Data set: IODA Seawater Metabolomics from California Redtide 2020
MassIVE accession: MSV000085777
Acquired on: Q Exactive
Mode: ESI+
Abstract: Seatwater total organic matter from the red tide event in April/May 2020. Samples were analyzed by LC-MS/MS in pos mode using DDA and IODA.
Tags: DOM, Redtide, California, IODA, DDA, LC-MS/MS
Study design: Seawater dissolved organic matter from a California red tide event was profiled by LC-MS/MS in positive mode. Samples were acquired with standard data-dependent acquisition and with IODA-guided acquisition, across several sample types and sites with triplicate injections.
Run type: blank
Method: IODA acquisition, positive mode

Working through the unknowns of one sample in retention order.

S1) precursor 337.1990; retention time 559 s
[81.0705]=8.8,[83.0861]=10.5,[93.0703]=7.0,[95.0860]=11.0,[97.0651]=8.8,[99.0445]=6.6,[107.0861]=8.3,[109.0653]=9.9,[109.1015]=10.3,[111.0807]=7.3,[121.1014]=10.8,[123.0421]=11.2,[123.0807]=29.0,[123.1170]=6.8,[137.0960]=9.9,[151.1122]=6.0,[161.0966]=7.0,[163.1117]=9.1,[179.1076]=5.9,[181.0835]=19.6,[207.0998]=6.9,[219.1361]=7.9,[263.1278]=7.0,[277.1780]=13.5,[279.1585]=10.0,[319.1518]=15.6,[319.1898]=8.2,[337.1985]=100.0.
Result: Mass differences fit H2O to 319.1898, C2H4O2 to 277.1780. Small ions: 123.1170 C9H15+, 109.1015 C8H13+, 107.0861 C8H11+, 95.0860 C7H11+, 93.0703 C7H9+, 83.0861 C6H11+, 81.0705 C6H9+.

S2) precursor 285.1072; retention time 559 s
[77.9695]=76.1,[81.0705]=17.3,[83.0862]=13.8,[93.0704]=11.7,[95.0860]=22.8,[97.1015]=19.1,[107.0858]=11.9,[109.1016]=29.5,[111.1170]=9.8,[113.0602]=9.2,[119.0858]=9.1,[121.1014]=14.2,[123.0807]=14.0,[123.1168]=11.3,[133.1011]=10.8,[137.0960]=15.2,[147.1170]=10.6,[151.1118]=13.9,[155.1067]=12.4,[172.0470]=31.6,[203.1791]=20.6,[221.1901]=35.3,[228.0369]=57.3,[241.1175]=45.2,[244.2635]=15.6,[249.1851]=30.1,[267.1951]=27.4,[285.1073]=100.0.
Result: Mass differences fit CO2 to 241.1175. Small ions: 133.1011 C10H13+, 119.0858 C9H11+, 107.0858 C8H11+, 97.1015 C7H13+, 95.0860 C7H11+, 93.0704 C7H9+, 83.0862 C6H11+, 81.0705 C6H9+.

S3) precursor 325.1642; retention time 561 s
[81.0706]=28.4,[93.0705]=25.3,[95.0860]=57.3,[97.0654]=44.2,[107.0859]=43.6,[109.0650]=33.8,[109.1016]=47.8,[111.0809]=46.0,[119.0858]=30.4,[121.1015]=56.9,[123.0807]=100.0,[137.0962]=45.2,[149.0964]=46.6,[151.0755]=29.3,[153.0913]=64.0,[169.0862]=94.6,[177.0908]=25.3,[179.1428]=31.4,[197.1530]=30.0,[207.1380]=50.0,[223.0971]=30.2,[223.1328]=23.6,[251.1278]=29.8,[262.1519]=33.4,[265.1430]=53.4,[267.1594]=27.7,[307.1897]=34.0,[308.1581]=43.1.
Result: Best ion formula, uncertain: C17H25O6+. (p = 0.82).
Peaks: 267.1594 C15H23O4+ (loss of C2H2O2); 265.1430 C15H21O4+ (loss of C2H4O2); 251.1278 C14H19O4+ (loss of C3H6O2); 223.1328 C13H19O3+; 223.0971 C12H15O4+; 207.1380 C13H19O2+; 197.1530 C12H21O2+; 179.1428 C12H19O+; 177.0908 C11H13O2+; 169.0862 C9H13O3+; 153.0913 C9H13O2+; 151.0755 C9H11O2+; 149.0964 C10H13O+; 119.0858 C9H11+; 111.0809 C7H11O+; 109.1016 C8H13+; 109.0650 C7H9O+; 107.0859 C8H11+; 97.0654 C6H9O+; 95.0860 C7H11+; 93.0705 C7H9+; 81.0706 C6H9+

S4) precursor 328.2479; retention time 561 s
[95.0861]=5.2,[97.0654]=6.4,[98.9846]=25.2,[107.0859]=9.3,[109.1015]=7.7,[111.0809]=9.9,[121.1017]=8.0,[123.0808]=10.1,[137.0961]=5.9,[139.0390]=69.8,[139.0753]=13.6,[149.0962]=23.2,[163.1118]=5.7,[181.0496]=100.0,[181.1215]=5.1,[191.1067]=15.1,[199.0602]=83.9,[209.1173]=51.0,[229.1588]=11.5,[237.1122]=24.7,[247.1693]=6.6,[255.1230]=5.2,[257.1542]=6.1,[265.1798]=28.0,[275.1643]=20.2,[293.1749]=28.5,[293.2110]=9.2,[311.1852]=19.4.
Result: Best ion formula, uncertain: C18H34NO4+. Much of the strong signal is not assigned to this ion.

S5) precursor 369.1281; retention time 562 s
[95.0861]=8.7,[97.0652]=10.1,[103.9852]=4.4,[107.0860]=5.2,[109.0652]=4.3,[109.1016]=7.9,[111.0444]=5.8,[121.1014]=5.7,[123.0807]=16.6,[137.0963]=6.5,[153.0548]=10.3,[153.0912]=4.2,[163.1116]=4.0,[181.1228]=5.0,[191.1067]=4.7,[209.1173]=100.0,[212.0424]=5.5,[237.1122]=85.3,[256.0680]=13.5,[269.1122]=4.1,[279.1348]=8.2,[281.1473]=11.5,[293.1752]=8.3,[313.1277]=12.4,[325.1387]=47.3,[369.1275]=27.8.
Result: Mass differences fit CO2 to 325.1387. Small ions: 109.1016 C8H13+, 107.0860 C8H11+, 95.0861 C7H11+. Candidate ion formulas, none certain: C16H21N2O8+ 0.10.

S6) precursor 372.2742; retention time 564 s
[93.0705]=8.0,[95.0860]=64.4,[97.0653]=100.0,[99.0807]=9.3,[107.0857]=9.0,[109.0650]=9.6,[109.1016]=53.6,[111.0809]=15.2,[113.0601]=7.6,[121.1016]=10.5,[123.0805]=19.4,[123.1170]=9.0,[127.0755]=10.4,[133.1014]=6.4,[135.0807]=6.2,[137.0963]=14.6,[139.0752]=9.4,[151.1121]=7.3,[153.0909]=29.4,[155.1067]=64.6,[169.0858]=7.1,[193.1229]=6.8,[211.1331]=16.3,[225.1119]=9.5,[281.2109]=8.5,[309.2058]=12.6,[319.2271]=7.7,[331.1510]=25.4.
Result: Likely formula C20H34O5 ([M+NH4]+, ion C20H38NO5+). (p = 0.86).
Peaks: 319.2271 C20H31O3+ (loss of 2 H2O + NH3); 309.2058 C18H29O4+ (loss of C2H9NO); 281.2109 C17H29O3+ (loss of C3H9NO2); 211.1331 C12H19O3+; 193.1229 C12H17O2+; 169.0858 C9H13O3+; 155.1067 C9H15O2+; 153.0909 C9H13O2+; 151.1121 C10H15O+; 139.0752 C8H11O2+; 135.0807 C9H11O+; 133.1014 C10H13+; 127.0755 C7H11O2+; 123.1170 C9H15+; 113.0601 C6H9O2+; 111.0809 C7H11O+; 109.1016 C8H13+; 109.0650 C7H9O+; 107.0857 C8H11+; 99.0807 C6H11O+; 97.0653 C6H9O+; 95.0860 C7H11+; 93.0705 C7H9+

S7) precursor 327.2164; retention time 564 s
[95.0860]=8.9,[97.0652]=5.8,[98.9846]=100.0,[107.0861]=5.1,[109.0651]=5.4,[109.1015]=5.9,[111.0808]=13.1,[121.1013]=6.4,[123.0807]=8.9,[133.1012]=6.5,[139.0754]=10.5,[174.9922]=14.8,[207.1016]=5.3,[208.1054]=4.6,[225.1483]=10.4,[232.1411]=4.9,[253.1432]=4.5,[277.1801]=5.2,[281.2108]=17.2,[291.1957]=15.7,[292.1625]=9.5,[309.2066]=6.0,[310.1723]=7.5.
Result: Likely formula C18H30O5 ([M+H]+, ion C18H31O5+). Much of the strong signal is not assigned to this ion.

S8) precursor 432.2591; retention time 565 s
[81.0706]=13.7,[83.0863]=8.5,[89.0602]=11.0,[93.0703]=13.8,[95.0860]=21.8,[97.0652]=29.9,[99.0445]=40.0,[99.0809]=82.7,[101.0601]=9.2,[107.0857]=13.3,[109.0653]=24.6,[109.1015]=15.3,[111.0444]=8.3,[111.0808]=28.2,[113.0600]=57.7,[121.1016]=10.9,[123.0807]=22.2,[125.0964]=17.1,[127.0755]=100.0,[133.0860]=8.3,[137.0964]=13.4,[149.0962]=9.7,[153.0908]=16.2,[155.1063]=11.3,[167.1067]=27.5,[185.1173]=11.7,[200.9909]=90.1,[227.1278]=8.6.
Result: Best ion formula, uncertain: C21H38NO8+. This spectrum alone may not be enough to confirm it. (p = 0.52).
Peaks: 227.1278 C12H19O4+; 185.1173 C10H17O3+; 167.1067 C10H15O2+; 155.1063 C9H15O2+; 153.0908 C9H13O2+; 149.0962 C10H13O+; 133.0860 C6H13O3+; 127.0755 C7H11O2+; 125.0964 C8H13O+; 113.0600 C6H9O2+; 111.0808 C7H11O+; 111.0444 C6H7O2+; 109.1015 C8H13+; 109.0653 C7H9O+; 107.0857 C8H11+; 101.0601 C5H9O2+; 99.0809 C6H11O+; 99.0445 C5H7O2+; 97.0652 C6H9O+; 95.0860 C7H11+; 93.0703 C7H9+; 89.0602 C4H9O2+; 83.0863 C6H11+; 81.0706 C6H9+

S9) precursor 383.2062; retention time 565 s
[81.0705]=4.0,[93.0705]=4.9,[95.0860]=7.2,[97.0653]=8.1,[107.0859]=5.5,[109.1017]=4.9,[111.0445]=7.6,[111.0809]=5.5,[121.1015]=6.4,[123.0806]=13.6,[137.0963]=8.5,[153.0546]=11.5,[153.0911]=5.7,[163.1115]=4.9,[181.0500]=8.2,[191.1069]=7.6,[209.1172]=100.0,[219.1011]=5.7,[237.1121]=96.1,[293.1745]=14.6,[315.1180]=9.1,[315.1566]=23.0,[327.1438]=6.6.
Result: Best ion formula, uncertain: C20H31O7+. (p = 0.72).
Peaks: 327.1438 C16H23O7+ (loss of C4H8); 293.1745 C17H25O4+ (loss of C3H6O3); 237.1121 C13H17O4+; 219.1011 C13H15O3+; 209.1172 C12H17O3+; 191.1069 C12H15O2+; 181.0500 C9H9O4+; 163.1115 C11H15O+; 153.0911 C9H13O2+; 153.0546 C8H9O3+; 111.0809 C7H11O+; 111.0445 C6H7O2+; 109.1017 C8H13+; 107.0859 C8H11+; 97.0653 C6H9O+; 95.0860 C7H11+; 93.0705 C7H9+; 81.0705 C6H9+

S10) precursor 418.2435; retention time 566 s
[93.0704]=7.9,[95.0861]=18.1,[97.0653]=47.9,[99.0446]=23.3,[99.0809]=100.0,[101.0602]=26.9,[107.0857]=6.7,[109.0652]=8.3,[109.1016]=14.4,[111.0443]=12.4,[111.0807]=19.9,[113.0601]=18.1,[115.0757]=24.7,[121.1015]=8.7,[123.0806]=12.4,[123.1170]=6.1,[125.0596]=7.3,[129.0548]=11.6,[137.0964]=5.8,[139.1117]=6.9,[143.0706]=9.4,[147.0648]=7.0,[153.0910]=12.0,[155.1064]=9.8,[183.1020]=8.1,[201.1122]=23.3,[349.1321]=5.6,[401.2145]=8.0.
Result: Likely formula C20H32O8 ([M+NH4]+, ion C20H36NO8+). (p = 0.82).
Peaks: 201.1122 C10H17O4+; 183.1020 C10H15O3+; 155.1064 C9H15O2+; 153.0910 C9H13O2+; 147.0648 C6H11O4+; 143.0706 C7H11O3+; 139.1117 C9H15O+; 129.0548 C6H9O3+; 125.0596 C7H9O2+; 123.1170 C9H15+; 115.0757 C6H11O2+; 113.0601 C6H9O2+; 111.0807 C7H11O+; 111.0443 C6H7O2+; 109.1016 C8H13+; 109.0652 C7H9O+; 107.0857 C8H11+; 101.0602 C5H9O2+; 99.0809 C6H11O+; 99.0446 C5H7O2+; 97.0653 C6H9O+; 95.0861 C7H11+; 93.0704 C7H9+

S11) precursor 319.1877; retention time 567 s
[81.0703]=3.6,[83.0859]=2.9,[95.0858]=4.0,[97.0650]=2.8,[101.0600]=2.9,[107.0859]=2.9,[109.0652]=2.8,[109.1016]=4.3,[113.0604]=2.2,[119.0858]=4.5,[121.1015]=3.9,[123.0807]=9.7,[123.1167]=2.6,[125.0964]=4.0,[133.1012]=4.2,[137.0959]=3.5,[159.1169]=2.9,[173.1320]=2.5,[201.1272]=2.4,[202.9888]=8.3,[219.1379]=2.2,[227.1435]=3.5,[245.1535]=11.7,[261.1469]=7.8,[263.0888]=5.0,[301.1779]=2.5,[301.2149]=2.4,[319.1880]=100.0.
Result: Best ion formula, uncertain: C17H28NaO4+. (p = 0.74).
Peaks: 319.1880 C17H28NaO4+ precursor; 301.1779 C17H26NaO3+ (loss of H2O); 261.1469 C14H22NaO3+ (loss of C3H6O); 227.1435 C16H19O+ (loss of CH9NaO3); 219.1379 C14H19O2+; 201.1272 C14H17O+; 173.1320 C13H17+; 159.1169 C12H15+; 133.1012 C10H13+; 125.0964 C8H13O+; 123.1167 C9H15+; 119.0858 C9H11+; 113.0604 C6H9O2+; 109.1016 C8H13+; 109.0652 C7H9O+; 107.0859 C8H11+; 101.0600 C5H9O2+; 97.0650 C6H9O+; 95.0858 C7H11+; 83.0859 C6H11+; 81.0703 C6H9+

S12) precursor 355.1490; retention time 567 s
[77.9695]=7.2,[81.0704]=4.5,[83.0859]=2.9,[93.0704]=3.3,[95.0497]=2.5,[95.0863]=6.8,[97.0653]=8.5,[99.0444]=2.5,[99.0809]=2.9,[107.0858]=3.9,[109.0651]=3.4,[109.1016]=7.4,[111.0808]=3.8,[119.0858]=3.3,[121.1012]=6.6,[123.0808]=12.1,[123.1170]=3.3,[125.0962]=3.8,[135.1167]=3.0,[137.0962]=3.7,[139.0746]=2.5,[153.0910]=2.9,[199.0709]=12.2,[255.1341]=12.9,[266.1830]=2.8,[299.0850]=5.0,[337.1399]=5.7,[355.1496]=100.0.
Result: Mass differences fit H2O to 337.1399. Small ions: 135.1167 C10H15+, 123.1170 C9H15+, 119.0858 C9H11+, 109.1016 C8H13+, 107.0858 C8H11+, 97.0653 C6H9O+, 95.0863 C7H11+, 93.0704 C7H9+, 83.0859 C6H11+, 81.0704 C6H9+. Candidate ion formulas, none certain: C16H23N2O7+ 0.37.

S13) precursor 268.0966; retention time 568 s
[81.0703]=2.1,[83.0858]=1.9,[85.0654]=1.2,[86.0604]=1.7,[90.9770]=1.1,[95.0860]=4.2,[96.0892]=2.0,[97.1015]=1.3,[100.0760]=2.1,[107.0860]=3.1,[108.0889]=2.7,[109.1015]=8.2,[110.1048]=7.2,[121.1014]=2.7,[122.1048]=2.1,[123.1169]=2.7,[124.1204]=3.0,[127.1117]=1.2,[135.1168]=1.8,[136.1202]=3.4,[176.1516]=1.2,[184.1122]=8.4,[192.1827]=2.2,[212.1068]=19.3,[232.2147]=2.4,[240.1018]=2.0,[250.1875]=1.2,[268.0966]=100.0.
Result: Best ion formula, uncertain: C16H14NO3+.

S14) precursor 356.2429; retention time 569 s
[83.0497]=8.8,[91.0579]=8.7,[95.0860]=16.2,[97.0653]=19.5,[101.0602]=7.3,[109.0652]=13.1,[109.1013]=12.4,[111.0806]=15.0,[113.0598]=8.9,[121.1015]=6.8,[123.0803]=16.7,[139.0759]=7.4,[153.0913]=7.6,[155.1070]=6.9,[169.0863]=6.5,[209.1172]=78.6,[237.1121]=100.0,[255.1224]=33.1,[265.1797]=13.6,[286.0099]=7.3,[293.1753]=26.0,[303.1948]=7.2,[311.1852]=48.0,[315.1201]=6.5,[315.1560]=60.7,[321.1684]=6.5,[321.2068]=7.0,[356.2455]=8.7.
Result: Likely formula C19H30O5 ([M+NH4]+, ion C19H34NO5+). (p = 0.75).
Peaks: 356.2455 C19H34NO5+ precursor; 321.2068 C19H29O4+ (loss of H2O + NH3); 311.1852 C17H27O5+ (loss of C2H7N); 303.1948 C19H27O3+ (loss of 2 H2O + NH3); 293.1753 C17H25O4+ (loss of C2H9NO); 265.1797 C16H25O3+ (loss of C3H9NO2); 255.1224 C13H19O5+; 209.1172 C12H17O3+; 169.0863 C9H13O3+; 155.1070 C9H15O2+; 153.0913 C9H13O2+; 139.0759 C8H11O2+; 113.0598 C6H9O2+; 111.0806 C7H11O+; 109.1013 C8H13+; 109.0652 C7H9O+; 101.0602 C5H9O2+; 97.0653 C6H9O+; 95.0860 C7H11+; 83.0497 C5H7O+

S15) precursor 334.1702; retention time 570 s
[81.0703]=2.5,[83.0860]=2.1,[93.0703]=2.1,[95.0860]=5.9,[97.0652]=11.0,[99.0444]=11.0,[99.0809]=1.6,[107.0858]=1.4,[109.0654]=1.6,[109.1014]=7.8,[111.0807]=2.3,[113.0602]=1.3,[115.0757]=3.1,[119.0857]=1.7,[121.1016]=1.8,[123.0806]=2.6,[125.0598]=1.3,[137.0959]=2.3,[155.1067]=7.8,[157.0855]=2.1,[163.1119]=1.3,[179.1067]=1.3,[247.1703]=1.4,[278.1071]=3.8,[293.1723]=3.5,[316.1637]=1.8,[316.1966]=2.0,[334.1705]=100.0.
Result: Mass differences fit C4H8 to 278.1071. Small ions: 119.0857 C9H11+, 109.1014 C8H13+, 107.0858 C8H11+, 95.0860 C7H11+, 93.0703 C7H9+, 83.0860 C6H11+, 81.0703 C6H9+. Candidate ion formulas, none certain: C15H28NO5S+ 0.13.

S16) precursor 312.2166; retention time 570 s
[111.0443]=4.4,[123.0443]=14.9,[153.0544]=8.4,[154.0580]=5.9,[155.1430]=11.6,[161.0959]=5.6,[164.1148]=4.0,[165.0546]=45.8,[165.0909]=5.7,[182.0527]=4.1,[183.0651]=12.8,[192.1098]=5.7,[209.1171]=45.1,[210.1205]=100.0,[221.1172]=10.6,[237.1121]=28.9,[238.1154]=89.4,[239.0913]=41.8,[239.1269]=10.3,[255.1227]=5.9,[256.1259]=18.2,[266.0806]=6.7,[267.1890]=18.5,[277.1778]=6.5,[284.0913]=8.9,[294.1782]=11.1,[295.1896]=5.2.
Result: Likely formula C17H26O4 ([M+NH4]+, ion C17H30NO4+). Much of the strong signal is not assigned to this ion.

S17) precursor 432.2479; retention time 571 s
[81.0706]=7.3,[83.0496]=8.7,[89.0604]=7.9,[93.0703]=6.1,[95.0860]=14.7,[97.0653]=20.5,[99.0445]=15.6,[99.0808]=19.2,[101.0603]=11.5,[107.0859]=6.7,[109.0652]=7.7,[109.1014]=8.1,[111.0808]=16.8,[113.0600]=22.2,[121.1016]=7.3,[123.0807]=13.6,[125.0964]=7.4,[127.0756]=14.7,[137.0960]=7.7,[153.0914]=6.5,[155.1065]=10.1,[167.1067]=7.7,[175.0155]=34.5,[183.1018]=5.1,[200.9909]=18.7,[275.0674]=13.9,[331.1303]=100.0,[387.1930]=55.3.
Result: Mass differences fit C2H7N to 387.1930. Small ions: 109.1014 C8H13+, 107.0859 C8H11+, 101.0603 C5H9O2+, 95.0860 C7H11+, 93.0703 C7H9+, 89.0604 C4H9O2+, 81.0706 C6H9+. Candidate ion formulas, none certain: C23H34N3O5+ 0.08.

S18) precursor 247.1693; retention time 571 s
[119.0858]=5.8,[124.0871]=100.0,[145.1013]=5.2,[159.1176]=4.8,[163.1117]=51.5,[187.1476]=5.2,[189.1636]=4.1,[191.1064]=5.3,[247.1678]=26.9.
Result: The ion is C16H23O2+.

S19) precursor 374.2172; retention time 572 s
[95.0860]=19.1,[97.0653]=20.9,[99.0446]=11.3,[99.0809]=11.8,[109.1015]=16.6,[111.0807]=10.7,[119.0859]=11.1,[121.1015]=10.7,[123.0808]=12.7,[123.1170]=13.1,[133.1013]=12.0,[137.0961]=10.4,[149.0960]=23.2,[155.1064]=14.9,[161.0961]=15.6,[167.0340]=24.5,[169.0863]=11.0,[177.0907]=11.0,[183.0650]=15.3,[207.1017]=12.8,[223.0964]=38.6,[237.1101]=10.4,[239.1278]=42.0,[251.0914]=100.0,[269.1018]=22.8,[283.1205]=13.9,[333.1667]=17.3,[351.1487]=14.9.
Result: Likely formula C18H28O7 ([M+NH4]+, ion C18H32NO7+). (p = 0.83).
Peaks: 239.1278 C13H19O4+; 183.0650 C9H11O4+; 177.0907 C11H13O2+; 169.0863 C9H13O3+; 167.0340 C8H7O4+; 161.0961 C11H13O+; 155.1064 C9H15O2+; 149.0960 C10H13O+; 133.1013 C10H13+; 123.1170 C9H15+; 119.0859 C9H11+; 111.0807 C7H11O+; 109.1015 C8H13+; 99.0809 C6H11O+; 99.0446 C5H7O2+; 97.0653 C6H9O+; 95.0860 C7H11+
